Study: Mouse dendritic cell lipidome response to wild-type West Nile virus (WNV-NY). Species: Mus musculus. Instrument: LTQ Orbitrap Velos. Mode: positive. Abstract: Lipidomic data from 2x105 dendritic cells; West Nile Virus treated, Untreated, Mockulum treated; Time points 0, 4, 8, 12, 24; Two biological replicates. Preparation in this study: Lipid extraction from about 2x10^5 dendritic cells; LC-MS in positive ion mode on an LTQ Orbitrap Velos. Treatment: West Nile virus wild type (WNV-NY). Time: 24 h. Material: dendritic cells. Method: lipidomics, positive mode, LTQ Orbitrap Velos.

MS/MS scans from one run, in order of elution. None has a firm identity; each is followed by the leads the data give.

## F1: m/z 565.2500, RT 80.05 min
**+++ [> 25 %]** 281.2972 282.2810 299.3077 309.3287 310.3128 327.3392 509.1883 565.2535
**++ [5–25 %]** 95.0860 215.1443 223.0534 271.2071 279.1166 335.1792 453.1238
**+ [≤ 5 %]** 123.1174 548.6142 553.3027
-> Neutral losses: C4H8 to 509.1883. Fragments with one fitting formula: 95.0860 C7H11+.

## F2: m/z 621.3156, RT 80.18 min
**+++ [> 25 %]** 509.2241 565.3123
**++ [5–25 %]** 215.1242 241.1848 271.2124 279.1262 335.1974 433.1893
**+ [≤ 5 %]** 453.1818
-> Ion formula C33H51O7P2+; adduct and structure open. A better scan would help confirm this. Much of the strong signal is not assigned to this ion.

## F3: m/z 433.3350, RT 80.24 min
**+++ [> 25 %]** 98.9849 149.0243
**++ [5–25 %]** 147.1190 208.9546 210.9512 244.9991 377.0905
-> Best ion formula, uncertain: C27H45O4+. Much of the strong signal is not assigned to this ion.
